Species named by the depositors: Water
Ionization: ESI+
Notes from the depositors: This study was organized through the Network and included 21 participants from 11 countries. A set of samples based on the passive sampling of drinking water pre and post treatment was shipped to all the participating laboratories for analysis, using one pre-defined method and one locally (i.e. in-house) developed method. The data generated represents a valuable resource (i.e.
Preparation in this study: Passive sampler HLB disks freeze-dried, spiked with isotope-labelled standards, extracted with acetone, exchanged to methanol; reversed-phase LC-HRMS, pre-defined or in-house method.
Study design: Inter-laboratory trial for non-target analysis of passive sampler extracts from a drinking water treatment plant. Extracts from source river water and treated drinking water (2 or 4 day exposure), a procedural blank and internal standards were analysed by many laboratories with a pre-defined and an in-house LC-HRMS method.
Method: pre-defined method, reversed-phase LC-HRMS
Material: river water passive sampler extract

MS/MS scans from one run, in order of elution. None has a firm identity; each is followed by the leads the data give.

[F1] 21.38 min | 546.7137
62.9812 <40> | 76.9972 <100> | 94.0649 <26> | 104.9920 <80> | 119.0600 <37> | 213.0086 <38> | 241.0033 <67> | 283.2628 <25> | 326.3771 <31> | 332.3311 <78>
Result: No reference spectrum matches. No confident formula. Small ions: 94.0649 C6H8N+.

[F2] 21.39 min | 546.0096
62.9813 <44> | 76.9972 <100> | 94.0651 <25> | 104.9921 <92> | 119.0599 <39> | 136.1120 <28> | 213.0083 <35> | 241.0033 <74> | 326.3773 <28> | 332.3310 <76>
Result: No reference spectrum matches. No confident formula. Small ions: 136.1120 C9H14N+, 94.0651 C6H8N+.

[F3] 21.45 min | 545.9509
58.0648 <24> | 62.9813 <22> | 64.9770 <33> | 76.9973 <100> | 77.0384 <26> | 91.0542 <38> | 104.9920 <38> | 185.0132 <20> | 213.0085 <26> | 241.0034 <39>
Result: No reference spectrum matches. No confident formula. Small ions: 91.0542 C7H7+, 77.0384 C6H5+, 58.0648 C3H8N+. Possible markers: 91.0542 (benzyl or tropylium).

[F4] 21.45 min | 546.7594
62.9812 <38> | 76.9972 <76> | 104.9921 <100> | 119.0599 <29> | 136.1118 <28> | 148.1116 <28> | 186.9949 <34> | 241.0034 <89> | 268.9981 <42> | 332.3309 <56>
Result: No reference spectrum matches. No confident formula. Small ions: 136.1118 C9H14N+.

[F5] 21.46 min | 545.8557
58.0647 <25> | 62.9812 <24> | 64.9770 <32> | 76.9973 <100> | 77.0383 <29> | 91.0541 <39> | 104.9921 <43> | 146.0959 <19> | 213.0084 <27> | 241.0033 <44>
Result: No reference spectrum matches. No confident formula. Small ions: 91.0541 C7H7+, 77.0383 C6H5+, 58.0647 C3H8N+. Possible markers: 91.0541 (benzyl or tropylium).

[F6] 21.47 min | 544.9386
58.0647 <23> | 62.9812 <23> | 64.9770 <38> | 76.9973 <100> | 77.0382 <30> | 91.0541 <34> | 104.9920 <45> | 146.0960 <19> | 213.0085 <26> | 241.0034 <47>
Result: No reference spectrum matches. No confident formula. Small ions: 91.0541 C7H7+, 77.0382 C6H5+, 58.0647 C3H8N+. Possible markers: 91.0541 (benzyl or tropylium).

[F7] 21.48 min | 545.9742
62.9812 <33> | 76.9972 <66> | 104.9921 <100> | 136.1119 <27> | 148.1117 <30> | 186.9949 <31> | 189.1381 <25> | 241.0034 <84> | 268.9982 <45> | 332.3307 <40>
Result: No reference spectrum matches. No confident formula. Small ions: 148.1117 C10H14N+, 136.1119 C9H14N+.

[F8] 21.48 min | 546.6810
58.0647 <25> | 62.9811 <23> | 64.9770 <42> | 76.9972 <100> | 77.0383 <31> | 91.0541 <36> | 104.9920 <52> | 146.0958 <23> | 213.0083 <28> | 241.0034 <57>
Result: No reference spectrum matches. No confident formula. Small ions: 91.0541 C7H7+, 77.0383 C6H5+, 58.0647 C3H8N+. Possible markers: 91.0541 (benzyl or tropylium).

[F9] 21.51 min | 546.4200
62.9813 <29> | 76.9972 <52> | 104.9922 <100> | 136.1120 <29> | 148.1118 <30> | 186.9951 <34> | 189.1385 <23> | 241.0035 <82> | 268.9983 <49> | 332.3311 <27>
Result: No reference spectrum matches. No confident formula. Small ions: 148.1118 C10H14N+, 136.1120 C9H14N+.

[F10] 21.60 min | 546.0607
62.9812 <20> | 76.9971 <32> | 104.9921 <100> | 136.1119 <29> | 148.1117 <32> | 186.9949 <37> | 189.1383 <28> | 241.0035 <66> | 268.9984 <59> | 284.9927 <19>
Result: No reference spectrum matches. No confident formula. Small ions: 148.1117 C10H14N+, 136.1119 C9H14N+.

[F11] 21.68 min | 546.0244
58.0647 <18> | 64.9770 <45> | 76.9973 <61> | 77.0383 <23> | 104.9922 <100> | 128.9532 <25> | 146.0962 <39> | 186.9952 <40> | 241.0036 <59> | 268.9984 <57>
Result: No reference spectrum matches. No confident formula. Small ions: 146.0962 C10H12N+, 77.0383 C6H5+, 58.0647 C3H8N+.

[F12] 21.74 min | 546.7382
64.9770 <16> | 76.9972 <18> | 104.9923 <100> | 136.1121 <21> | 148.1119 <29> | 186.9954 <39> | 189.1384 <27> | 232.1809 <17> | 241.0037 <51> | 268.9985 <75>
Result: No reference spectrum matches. No confident formula. Small ions: 148.1119 C10H14N+, 136.1121 C9H14N+.

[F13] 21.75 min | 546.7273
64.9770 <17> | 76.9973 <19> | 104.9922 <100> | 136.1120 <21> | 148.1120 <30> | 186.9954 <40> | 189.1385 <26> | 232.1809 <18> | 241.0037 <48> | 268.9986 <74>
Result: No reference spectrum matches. No confident formula. Small ions: 148.1120 C10H14N+, 136.1120 C9H14N+.

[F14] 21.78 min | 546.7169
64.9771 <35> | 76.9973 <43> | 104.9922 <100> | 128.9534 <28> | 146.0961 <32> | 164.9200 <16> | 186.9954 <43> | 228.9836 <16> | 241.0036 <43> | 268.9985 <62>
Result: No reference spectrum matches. No confident formula. Small ions: 146.0961 C10H12N+.

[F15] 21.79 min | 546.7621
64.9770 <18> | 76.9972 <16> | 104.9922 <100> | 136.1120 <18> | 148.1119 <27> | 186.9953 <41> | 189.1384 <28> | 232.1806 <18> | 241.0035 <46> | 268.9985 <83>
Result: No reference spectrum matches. No confident formula. Small ions: 148.1119 C10H14N+, 136.1120 C9H14N+.
